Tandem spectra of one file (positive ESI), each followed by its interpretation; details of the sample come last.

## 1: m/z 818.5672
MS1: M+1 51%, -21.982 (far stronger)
[86.0963, 0.21][C5H12N+] [146.9816, 0.95][C2H5NaO4P+] [184.0731, 0.11] [613.5180, 0.23][C40H69O4+] [635.5008, 1.00] [636.5026, 0.10] [759.4926, 0.39][C42H73NaO8P+ (C3H9N lost)] [818.5665, 0.27][C45H82NNaO8P+ precursor]
-> Tentative composition C45H82NNaO8P+. Likely class: Glycerophospholipids. Observed at 11.2 min. Energy setting: 30.

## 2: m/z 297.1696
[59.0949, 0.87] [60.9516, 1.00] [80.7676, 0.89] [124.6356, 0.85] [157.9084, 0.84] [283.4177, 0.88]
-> The ion is C16H25O5+. This ion alone may not settle the call. Much of the strong signal is not assigned to this ion. The spectrum may be mixed. Observed at 11.2 min. Energy setting: 30.

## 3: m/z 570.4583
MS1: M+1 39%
[66.9763, 0.41] [67.5849, 0.38] [89.0598, 0.83][C4H9O2+] [121.4563, 0.42] [133.0858, 1.00][C6H13O3+] [181.3369, 0.40]
-> C29H64NO9+; most likely C29H60O9 as [M+NH4]+. No structure assigned. A better scan would help confirm this. Observed at 11.1 min. Energy setting: 30.
Ranked candidates for C29H60O9 [M+NH4]+: CCCCCCCCCCCCCOCCOCCOCCOCCOCCOCCOCCOCCO: 0.30; CCCCCCCCCCCC(C)OCCOCCOCCOCCOCCOCCOCCOCCO: 0.04; CC(C)CCCCCCCCCCOCCOCCOCCOCCOCCOCCOCCOCCO: 0.03; other: 0.63

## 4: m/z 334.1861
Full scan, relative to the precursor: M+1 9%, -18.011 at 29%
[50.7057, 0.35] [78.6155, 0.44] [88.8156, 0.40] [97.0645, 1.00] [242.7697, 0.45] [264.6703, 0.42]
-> Tentative composition C15H28NO7+. A better scan would help confirm this. Much of the strong signal is not assigned to this ion. Observed at 11.1 min. Energy setting: 30.

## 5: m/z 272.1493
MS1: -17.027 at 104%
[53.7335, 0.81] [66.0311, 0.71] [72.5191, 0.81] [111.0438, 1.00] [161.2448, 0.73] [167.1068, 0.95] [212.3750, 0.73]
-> Tentative composition C13H22NO5+. A better scan would help confirm this. Much of the strong signal is not assigned to this ion. Observed at 11.2 min. Energy setting: 30.

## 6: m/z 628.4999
[89.0595, 1.00][C4H9O2+] [89.9983, 0.58] [92.0966, 0.49] [133.0856, 0.72][C6H13O3+] [181.7877, 0.54] [365.2816, 0.49] [426.8311, 0.50]
-> Tentative composition C32H70NO10+. Observed at 11.1 min. Energy setting: 30.

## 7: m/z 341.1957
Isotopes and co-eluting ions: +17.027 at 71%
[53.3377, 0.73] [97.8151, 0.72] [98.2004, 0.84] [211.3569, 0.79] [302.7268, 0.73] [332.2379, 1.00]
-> Tentative composition C18H29O6+. A better scan would help confirm this. Much of the strong signal is not assigned to this ion. Observed at 11.1 min. Energy setting: 30.

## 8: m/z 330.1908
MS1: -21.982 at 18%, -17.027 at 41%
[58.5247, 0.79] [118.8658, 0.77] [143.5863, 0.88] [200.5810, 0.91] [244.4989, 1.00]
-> Tentative composition C16H28NO6+. A better scan would help confirm this. Much of the strong signal is not assigned to this ion. Observed at 11.2 min. Energy setting: 30.

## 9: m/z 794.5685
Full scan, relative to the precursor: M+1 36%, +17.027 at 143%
[107.5720, 0.05] [170.4121, 0.05] [184.0732, 1.00][C5H15NO4P+] [199.1130, 0.07] [280.2206, 0.04] [326.6371, 0.06]
-> C45H81NO8P+; most likely C45H80NO8P as [M+H]+. No structure assigned. Likely class: Glycerophospholipids. Observed at 11.1 min. Energy setting: 30.

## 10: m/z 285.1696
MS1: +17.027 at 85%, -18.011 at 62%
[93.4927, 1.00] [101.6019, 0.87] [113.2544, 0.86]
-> Tentative composition C15H25O5+. This ion alone may not settle the call. Much of the strong signal is not assigned to this ion. Observed at 11.1 min. Energy setting: 30.

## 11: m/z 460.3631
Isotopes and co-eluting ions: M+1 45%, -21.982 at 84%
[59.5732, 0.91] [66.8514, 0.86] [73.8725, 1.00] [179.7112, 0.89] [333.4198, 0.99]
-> Tentative composition C25H50NO6+. A better scan would help confirm this. Much of the strong signal is not assigned to this ion. Observed at 11.1 min. Energy setting: 30.

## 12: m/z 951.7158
[184.0735, 1.00][C5H15NO4P+] [317.0087, 0.09] [419.5344, 0.10]
-> Likely the lipid PC 46:6;O (C54H96NO9P, [M+NH4]+). A better scan would help confirm this. Observed at 11.1 min. Energy setting: 30.

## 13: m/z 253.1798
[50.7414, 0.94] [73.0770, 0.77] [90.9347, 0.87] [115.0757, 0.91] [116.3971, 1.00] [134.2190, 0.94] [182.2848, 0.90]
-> Tentative composition C15H25O3+. Much of the strong signal is not assigned to this ion. The spectrum may be mixed. Observed at 11.2 min. Energy setting: 30.

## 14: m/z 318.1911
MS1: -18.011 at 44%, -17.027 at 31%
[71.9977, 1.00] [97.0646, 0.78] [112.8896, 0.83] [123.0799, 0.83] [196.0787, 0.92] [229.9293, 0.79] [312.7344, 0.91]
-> Tentative composition C15H28NO6+. A better scan would help confirm this. Much of the strong signal is not assigned to this ion. Observed at 11.1 min. Energy setting: 30.

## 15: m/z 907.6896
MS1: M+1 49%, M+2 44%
[97.8551, 0.28] [184.0730, 1.00][C5H15NO4P+] [193.2487, 0.25] [567.1515, 0.24]
-> Tentatively the lipid PC 44:6 (C52H92NO8P, [M+NH4]+). Observed at 11.1 min. Energy setting: 30.

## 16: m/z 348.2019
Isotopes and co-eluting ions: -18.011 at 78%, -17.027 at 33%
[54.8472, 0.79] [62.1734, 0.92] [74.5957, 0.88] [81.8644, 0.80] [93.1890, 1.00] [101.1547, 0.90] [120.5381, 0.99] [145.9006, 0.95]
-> Tentative composition C16H30NO7+. This ion alone may not settle the call. Much of the strong signal is not assigned to this ion. Observed at 11.1 min. Energy setting: 30.

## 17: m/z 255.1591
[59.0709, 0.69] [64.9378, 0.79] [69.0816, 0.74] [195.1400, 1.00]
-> Tentative composition C14H23O4+. A better scan would help confirm this. Much of the strong signal is not assigned to this ion. The spectrum may be mixed. Observed at 11.2 min. Energy setting: 30.

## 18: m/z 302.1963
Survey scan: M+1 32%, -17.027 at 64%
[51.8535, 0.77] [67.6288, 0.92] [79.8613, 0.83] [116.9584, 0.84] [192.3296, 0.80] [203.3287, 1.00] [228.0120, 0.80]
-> Tentative composition C15H28NO5+. A better scan would help confirm this. Much of the strong signal is not assigned to this ion. Observed at 11.1 min. Energy setting: 30.

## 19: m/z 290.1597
[132.0584, 0.38] [167.1068, 0.46][C10H15O2+] [169.0861, 1.00][C9H13O3+]
-> C13H24NO6+; most likely C13H20O6 as [M+NH4]+. No structure assigned. A better scan would help confirm this. Observed at 11.1 min. Energy setting: 30.

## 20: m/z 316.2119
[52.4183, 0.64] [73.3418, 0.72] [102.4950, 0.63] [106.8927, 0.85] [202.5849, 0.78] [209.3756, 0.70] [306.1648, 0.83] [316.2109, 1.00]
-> The ion is C16H30NO5+. A better scan would help confirm this. Much of the strong signal is not assigned to this ion. The spectrum may be mixed. Observed at 11.2 min. Energy setting: 30.

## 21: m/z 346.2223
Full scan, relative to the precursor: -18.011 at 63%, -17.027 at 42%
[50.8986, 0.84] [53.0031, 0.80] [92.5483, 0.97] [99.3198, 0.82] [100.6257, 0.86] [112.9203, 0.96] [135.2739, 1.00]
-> Tentative composition C17H32NO6+. A better scan would help confirm this. Much of the strong signal is not assigned to this ion. Observed at 11.1 min. Energy setting: 30.

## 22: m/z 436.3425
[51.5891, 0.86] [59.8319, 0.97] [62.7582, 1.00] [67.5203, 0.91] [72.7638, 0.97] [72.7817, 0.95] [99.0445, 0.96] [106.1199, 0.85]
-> Tentative composition C26H46NO4+. A better scan would help confirm this. Much of the strong signal is not assigned to this ion. The spectrum may be mixed. Observed at 11.1 min. Energy setting: 30.

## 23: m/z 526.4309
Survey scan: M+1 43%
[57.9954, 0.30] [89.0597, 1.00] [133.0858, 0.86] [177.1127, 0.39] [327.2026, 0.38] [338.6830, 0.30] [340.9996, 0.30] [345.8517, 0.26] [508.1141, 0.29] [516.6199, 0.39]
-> C27H60NO8+; most likely C27H56O8 as [M+NH4]+. No structure assigned. A better scan would help confirm this. Observed at 11.2 min. Energy setting: 30.
Ranked candidates for C27H56O8 [M+NH4]+: CCCCCCCCCCCCCOCCOCCOCCOCCOCCOCCOCCO: 0.21; CCCCCCCCCCCC(C)OCCOCCOCCOCCOCCOCCOCCO (in silico): 0.05; other: 0.74

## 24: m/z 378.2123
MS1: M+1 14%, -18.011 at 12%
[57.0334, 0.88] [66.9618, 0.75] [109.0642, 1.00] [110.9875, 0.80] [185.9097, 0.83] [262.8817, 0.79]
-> Tentative composition C17H32NO8+. A better scan would help confirm this. Much of the strong signal is not assigned to this ion. Observed at 11.1 min. Energy setting: 30.

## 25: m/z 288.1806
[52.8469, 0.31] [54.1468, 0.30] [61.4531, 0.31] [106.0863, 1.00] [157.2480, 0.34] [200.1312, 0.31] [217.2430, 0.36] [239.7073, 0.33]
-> The ion is C14H26NO5+. A better scan would help confirm this. Much of the strong signal is not assigned to this ion. The spectrum may be mixed. Observed at 11.1 min. Energy setting: 30.

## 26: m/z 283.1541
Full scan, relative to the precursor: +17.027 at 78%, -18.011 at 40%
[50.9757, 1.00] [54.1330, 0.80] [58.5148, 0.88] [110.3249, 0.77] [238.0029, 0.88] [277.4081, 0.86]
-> Tentative composition C15H23O5+. A better scan would help confirm this. Much of the strong signal is not assigned to this ion. Observed at 11.2 min. Energy setting: 30.

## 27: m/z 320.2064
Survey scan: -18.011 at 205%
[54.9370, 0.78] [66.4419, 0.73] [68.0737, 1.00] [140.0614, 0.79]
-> Tentative composition C15H30NO6+. This ion alone may not settle the call. Much of the strong signal is not assigned to this ion. Observed at 11.1 min. Energy setting: 30.

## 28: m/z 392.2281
[57.0699, 0.11][C4H9+] [63.9900, 0.07] [65.0099, 0.08] [71.0855, 0.13][C5H11+] [88.1121, 0.08] [142.9553, 0.07] [149.0231, 1.00][C8H5O3+] [150.0267, 0.43] [167.0336, 0.11][C8H7O4+] [251.1276, 0.07]
-> Tentative composition C18H34NO8+. The call may need more than this one scan. The spectrum may be mixed. Observed at 11.2 min. Energy setting: 30.

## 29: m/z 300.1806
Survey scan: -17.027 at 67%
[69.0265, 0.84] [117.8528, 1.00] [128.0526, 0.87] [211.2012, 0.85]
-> Tentative composition C15H26NO5+. A better scan would help confirm this. Much of the strong signal is not assigned to this ion. Observed at 11.1 min. Energy setting: 30.

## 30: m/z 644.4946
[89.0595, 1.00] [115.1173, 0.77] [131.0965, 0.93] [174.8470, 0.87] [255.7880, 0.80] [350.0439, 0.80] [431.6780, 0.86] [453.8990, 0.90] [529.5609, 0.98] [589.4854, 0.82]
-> Tentative composition C32H70NO11+. A better scan would help confirm this. Much of the strong signal is not assigned to this ion. Observed at 11.1 min. Energy setting: 30.

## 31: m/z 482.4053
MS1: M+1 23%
[64.9037, 0.29] [89.0595, 1.00] [133.0859, 0.81] [283.1753, 0.62][C12H27O7+]
-> C25H56NO7+; most likely C25H52O7 as [M+NH4]+. No structure assigned. Likely class: Organooxygen compounds. A better scan would help confirm this. Observed at 11.2 min. Energy setting: 30.
Ranked candidates for C25H52O7 [M+NH4]+: CCCCCCCCCCCCCOCCOCCOCCOCCOCCOCCO: 0.30; CCCCCCCCCCCC(C)OCCOCCOCCOCCOCCOCCO (in silico): 0.04; CC(C)CCCCCCCCCCOCCOCCOCCOCCOCCOCCO: 0.03; other: 0.63

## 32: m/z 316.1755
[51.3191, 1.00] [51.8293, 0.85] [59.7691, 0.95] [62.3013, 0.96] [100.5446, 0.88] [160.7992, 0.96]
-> Tentative composition C15H26NO6+. This ion alone may not settle the call. Much of the strong signal is not assigned to this ion. The spectrum may be mixed. Observed at 11.2 min. Energy setting: 30.

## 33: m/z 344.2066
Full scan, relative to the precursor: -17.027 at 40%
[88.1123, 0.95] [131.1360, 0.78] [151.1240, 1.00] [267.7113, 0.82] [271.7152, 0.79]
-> Tentative composition C17H30NO6+. This ion alone may not settle the call. Much of the strong signal is not assigned to this ion. Observed at 11.1 min. Energy setting: 30.

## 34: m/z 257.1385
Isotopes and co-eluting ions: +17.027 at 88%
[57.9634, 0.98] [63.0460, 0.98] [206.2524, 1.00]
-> Tentative composition C13H21O5+. This ion alone may not settle the call. Much of the strong signal is not assigned to this ion. Observed at 11.1 min. Energy setting: 30.

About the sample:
Organism: Caenorhabditis elegans
Instrument: Thermo Orbitrap ID-X Tribrid
Medium: NGM plates with OP50, 51 mM NaCl
Genotype: wild type
Material: whole worms (day 1 adults)
Method: positive mode lipidomics, C18
Time: day 1 adult
Run details: sample source: C.Elegans tissue
Title: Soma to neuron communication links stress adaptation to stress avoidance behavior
